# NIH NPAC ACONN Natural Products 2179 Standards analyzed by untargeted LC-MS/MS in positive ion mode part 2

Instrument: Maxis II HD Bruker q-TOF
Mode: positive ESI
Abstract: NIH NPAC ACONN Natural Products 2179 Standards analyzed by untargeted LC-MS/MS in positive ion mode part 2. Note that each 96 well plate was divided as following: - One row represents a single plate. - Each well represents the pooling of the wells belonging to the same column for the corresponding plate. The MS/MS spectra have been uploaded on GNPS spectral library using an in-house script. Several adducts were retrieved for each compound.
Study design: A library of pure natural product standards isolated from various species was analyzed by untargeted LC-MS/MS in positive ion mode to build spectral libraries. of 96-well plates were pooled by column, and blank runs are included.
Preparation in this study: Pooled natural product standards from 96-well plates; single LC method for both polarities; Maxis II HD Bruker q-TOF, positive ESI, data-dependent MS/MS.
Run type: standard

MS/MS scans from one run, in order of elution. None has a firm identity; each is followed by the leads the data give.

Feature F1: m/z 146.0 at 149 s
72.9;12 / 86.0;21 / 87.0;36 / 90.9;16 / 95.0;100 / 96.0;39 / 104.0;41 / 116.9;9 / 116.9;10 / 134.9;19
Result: Likely inorganic or metal-containing ion. This scan alone may not settle the call.

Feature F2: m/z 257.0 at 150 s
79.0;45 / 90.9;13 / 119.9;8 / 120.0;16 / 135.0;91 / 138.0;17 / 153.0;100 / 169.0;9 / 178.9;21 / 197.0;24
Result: Likely inorganic or metal-containing ion.

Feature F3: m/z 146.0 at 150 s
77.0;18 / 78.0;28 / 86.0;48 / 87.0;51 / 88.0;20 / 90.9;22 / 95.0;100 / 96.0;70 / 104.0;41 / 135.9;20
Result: Likely inorganic or metal-containing ion. This scan alone may not settle the call.

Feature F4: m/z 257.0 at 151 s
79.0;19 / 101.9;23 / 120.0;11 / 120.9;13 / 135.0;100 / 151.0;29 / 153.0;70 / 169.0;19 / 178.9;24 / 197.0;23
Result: Likely inorganic or metal-containing ion.

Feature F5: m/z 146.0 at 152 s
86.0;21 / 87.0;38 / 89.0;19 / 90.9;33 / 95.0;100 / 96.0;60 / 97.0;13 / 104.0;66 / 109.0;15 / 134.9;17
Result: Likely inorganic or metal-containing ion. This scan alone may not settle the call.

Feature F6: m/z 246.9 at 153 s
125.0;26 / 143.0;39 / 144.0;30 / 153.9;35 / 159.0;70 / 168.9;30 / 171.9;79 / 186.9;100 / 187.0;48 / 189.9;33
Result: Likely inorganic or metal-containing ion. This scan alone may not settle the call.

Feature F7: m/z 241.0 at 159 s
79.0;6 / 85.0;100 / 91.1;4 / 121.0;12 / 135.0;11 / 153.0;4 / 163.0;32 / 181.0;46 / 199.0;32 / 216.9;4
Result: Likely inorganic or metal-containing ion.

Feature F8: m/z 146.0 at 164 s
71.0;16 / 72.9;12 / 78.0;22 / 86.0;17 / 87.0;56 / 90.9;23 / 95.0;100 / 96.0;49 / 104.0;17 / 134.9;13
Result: Likely inorganic or metal-containing ion. This scan alone may not settle the call.

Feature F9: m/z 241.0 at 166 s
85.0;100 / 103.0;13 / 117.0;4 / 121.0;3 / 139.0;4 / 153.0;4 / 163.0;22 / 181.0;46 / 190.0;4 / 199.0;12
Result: Likely inorganic or metal-containing ion.

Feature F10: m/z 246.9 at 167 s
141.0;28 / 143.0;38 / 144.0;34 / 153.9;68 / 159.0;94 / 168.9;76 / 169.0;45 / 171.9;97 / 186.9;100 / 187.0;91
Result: Likely inorganic or metal-containing ion. This scan alone may not settle the call.

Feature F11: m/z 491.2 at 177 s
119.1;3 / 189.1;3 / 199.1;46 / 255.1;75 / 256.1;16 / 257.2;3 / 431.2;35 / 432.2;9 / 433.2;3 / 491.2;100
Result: Ion C24H36NaO9+, likely [M+Na]+ of C24H36O9; structure open. Class: Prenol lipids.
Ranked candidates for C24H36O9 [M+Na]+: CC(=O)OC(C)C(C)(O)C(=O)OC1CCC2(C)CC(=O)C(C(C)(C)O)=CC2C1(C)OC(C)=O: 18%; CC(=O)OC(C)(C(=O)OC1CCC2(C)CC(=O)C(C(C)(C)O)=CC2C1(C)OC(C)=O)C(C)O: 5%; something else: 77%

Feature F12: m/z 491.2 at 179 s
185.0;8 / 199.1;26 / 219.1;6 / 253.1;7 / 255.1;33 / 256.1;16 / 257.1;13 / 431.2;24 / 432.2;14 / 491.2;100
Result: Ion C24H36NaO9+, likely [M+Na]+ of C24H36O9; structure open. Class: Prenol lipids. This scan alone may not settle the call.
Ranked candidates for C24H36O9 [M+Na]+: CC(=O)OC(C)C(C)(O)C(=O)OC1CCC2(C)CC(=O)C(C(C)(C)O)=CC2C1(C)OC(C)=O: 17%; CC(=O)OC(C)(C(=O)OC1CCC2(C)CC(=O)C(C(C)(C)O)=CC2C1(C)OC(C)=O)C(C)O: 5%; something else: 78%

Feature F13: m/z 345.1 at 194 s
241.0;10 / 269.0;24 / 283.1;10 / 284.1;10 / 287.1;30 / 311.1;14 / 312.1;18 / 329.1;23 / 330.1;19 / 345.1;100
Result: Ion C18H17O7+, likely [M+H]+ of C18H16O7; structure open.

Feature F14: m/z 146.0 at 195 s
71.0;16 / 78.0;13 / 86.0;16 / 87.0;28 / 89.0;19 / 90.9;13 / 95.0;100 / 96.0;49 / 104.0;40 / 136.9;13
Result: Likely inorganic or metal-containing ion. This scan alone may not settle the call.

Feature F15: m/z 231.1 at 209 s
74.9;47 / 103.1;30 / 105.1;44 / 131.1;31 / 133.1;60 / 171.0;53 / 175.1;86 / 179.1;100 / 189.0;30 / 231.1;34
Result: Tentative composition C15H19O2+.

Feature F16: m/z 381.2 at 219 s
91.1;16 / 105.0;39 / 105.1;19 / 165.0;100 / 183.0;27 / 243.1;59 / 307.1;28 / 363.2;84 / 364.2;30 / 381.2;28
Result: Tentative composition C23H25O5+.

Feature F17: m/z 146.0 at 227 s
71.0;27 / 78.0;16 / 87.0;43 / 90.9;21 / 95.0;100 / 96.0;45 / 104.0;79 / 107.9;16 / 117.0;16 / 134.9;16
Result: Likely inorganic or metal-containing ion. This scan alone may not settle the call.

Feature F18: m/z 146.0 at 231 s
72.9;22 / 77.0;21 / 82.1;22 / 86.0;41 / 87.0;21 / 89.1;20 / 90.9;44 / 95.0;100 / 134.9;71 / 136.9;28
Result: Likely inorganic or metal-containing ion. This scan alone may not settle the call.

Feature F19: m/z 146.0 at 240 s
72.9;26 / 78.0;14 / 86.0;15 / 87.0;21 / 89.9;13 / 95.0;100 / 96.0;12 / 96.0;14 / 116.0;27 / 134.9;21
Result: Likely inorganic or metal-containing ion. This scan alone may not settle the call.

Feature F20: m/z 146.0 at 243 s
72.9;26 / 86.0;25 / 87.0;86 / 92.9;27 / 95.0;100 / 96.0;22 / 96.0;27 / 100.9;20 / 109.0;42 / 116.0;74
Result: Likely inorganic or metal-containing ion. This scan alone may not settle the call.

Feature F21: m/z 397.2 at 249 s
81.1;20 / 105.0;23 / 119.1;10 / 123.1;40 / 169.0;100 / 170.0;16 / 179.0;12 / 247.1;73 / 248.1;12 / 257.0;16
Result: Tentative composition C21H26NaO6+.

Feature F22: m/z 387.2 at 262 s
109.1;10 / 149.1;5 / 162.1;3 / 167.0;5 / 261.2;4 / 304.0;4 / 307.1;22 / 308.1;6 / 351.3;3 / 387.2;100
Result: Tentatively Clusiacyclol A, CC12CCC3C1C(c1c(cc(O)c(C(=O)c4ccccc4)c1O)O2)C3(C)C (C23H24O4, [M+Na]+). Class: Benzene and substituted derivatives. This ion alone may not settle the call.

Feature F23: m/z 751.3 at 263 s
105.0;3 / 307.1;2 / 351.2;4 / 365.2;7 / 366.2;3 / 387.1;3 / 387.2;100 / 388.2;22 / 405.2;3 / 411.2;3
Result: Tentatively Clusiacyclol A, CC12CCC3C1C(c1c(cc(O)c(C(=O)c4ccccc4)c1O)O2)C3(C)C (C23H24O4, [2M+Na]+). Class: Benzene and substituted derivatives. This ion alone may not settle the call.

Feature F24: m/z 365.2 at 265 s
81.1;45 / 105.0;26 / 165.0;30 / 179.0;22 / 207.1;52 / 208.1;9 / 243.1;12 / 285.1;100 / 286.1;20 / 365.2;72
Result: Tentatively Clusiacyclol A, CC12CCC3C1C(c1c(cc(O)c(C(=O)c4ccccc4)c1O)O2)C3(C)C (C23H24O4, [M+H]+). Class: Benzene and substituted derivatives.
Ranked candidates for C23H24O4 [M+H]+: Clusiacyclol A, CC12CCC3C1C(c1c(cc(O)c(C(=O)c4ccccc4)c1O)O2)C3(C)C: 50%; Clusiacitran A, CC12CCC3C(C1)c1c(cc(O)c(C(=O)c4ccccc4)c1OC3(C)C)O2: 12%; CC12CCC3C(C1)c1c(cc(O)c(C(=O)c4ccccc4)c1O2)OC3(C)C: 9%; C=C(C)C1CCC2(C)CC1c1c(O)cc(O)c(C(=O)c3ccccc3)c1O2: 4%; CC12CCC3C1C(c1c(O)cc(O)c(C(=O)c4ccccc4)c1O2)C3(C)C: 4%; something else: 21%

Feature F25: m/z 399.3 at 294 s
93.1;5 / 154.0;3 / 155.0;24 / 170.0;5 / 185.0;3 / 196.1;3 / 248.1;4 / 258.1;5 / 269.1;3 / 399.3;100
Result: [M+Na]+ of C23H36O4; a weak lead is C=C1CCC2C(C)(C)CCCC2(C)C1CCC(=CC(=O)OC)COC(C)=O or something close to it. This ion alone may not settle the call.

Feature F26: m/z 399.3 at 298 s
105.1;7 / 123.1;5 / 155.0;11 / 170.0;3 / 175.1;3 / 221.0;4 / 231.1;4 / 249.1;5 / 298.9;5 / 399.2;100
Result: Tentative composition C23H36NaO4+. This ion alone may not settle the call.

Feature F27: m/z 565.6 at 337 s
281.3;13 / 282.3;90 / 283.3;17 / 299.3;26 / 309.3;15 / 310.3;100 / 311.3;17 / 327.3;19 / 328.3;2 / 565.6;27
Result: [M+H]+ of C36H72N2O2; probably N-[2-(hexadecanoylamino)ethyl]octadecanamide, CCCCCCCCCCCCCCCCCC(=O)NCCNC(=O)CCCCCCCCCCCCCCC or a near isomer. Class: Fatty Acyls.
Ranked candidates for C36H72N2O2 [M+H]+: N-[2-(hexadecanoylamino)ethyl]octadecanamide, CCCCCCCCCCCCCCCCCC(=O)NCCNC(=O)CCCCCCCCCCCCCCC: 73%; something else: 27%

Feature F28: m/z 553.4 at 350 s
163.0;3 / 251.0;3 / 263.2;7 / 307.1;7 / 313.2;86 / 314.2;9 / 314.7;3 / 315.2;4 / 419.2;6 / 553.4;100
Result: [M+Na]+ of C33H54O5; a weak lead is vitamin e succinate, Cc1c(C)c2c(c(C)c1OC(=O)CCC(=O)O)CCC(C)(CCCC(C)CCCC(C)CCCC(C)C)O2 or something close to it. This scan alone may not settle the call.
Ranked candidates for C33H54O5 [M+Na]+: vitamin e succinate, Cc1c(C)c2c(c(C)c1OC(=O)CCC(=O)O)CCC(C)(CCCC(C)CCCC(C)CCCC(C)C)O2: 56%; CC(=O)Oc1c(C)c(C)c2c(c1C)CC(OC(C)=O)C(C)(CCCC(C)CCCC(C)CCCC(C)C)O2: 3%; CC(=O)OCC(=O)Oc1c(C)c(C)c2c(c1C)CCC(C)(CCCC(C)CCCC(C)CCCC(C)C)O2: 3%; something else: 38%

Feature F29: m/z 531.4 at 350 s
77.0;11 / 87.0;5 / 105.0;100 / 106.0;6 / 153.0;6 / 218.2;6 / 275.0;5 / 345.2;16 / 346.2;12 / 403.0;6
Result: Tentative composition C30H59O5S+.
Ranked candidates for C30H58O5S [M+H]+: Didodecyl 3,3'-sulphinylbispropionate, CCCCCCCCCCCCOC(=O)CC[S+]([O-])CCC(=O)OCCCCCCCCCCCC: 30%; CCCCCCCCCCCCOC(=O)CCSCC(O)C(=O)OCCCCCCCCCCCC: 3%; something else: 67%

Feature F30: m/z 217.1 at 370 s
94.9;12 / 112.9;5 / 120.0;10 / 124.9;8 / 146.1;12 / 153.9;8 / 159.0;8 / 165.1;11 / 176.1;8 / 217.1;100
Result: Likely inorganic or metal-containing ion. This scan alone may not settle the call.

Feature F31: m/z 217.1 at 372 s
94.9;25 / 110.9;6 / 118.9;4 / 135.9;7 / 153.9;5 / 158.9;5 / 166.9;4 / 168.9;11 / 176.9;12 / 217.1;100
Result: Likely inorganic or metal-containing ion. This scan alone may not settle the call.

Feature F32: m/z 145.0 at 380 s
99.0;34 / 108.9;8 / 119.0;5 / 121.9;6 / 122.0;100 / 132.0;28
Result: Tentative composition C2H7ClO3P+.

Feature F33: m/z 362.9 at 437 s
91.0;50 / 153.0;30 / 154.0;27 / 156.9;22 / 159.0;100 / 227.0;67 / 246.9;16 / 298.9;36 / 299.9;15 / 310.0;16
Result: Likely inorganic or metal-containing ion. This scan alone may not settle the call.

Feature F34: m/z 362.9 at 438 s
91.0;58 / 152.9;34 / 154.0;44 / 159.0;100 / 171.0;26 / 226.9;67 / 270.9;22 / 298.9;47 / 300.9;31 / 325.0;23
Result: Likely inorganic or metal-containing ion. This scan alone may not settle the call.
